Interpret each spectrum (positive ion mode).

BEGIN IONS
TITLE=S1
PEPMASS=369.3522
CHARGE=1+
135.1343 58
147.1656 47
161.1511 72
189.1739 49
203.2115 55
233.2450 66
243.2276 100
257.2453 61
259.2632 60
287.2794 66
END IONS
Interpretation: Best ion formula, uncertain: C27H45+. A better scan would help confirm this. Much of the strong signal is not assigned to this ion. Elutes at 1734 s.

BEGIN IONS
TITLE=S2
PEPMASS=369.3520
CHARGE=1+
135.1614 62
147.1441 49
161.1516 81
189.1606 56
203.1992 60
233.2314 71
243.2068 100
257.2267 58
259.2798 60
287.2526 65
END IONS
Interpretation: Best ion formula, uncertain: C27H45+. A better scan would help confirm this. Much of the strong signal is not assigned to this ion. Elutes at 1743 s.

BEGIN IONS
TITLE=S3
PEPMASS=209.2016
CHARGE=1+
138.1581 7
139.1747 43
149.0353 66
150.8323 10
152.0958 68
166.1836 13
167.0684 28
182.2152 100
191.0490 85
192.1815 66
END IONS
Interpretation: Best ion formula, uncertain: C13H25N2+. A better scan would help confirm this. Elutes at 1744 s.

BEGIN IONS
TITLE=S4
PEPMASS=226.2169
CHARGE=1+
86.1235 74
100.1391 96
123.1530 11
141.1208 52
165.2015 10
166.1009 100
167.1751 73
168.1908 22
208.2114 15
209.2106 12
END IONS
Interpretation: Best ion formula, uncertain: C14H28NO+. A better scan would help confirm this. Elutes at 1752 s.

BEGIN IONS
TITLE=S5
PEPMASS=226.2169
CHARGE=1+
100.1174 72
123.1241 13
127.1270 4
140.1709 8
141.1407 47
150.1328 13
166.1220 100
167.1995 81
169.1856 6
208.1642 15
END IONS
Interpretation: Best ion formula, uncertain: C14H28NO+. A better scan would help confirm this. Elutes at 1768 s.

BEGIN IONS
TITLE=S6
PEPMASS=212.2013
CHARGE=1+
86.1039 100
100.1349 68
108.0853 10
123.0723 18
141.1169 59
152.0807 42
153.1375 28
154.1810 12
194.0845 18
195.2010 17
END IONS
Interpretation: Best ion formula, uncertain: C13H26NO+. Much of the strong signal is not assigned to this ion. Elutes at 1769 s.

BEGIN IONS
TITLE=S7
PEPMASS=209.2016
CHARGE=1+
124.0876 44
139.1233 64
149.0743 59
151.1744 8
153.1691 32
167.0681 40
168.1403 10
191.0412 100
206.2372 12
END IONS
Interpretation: Best ion formula, uncertain: C13H25N2+. A better scan would help confirm this. Elutes at 1776 s.

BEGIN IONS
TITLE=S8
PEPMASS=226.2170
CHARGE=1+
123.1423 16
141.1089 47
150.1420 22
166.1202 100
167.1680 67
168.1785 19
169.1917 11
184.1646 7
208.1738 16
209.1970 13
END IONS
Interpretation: Best ion formula, uncertain: C14H28NO+. A better scan would help confirm this. Elutes at 1778 s.

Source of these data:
Organism or sample type: Homo sapiens
MS platform: LTQ Velos ETD
Study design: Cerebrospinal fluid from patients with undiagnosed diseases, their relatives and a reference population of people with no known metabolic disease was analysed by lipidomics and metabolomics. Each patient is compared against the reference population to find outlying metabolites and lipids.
Run details: clinical group: reference population, no known metabolic disease; method: LC-MS/MS lipidomics, positive mode; material: cerebrospinal fluid
Project: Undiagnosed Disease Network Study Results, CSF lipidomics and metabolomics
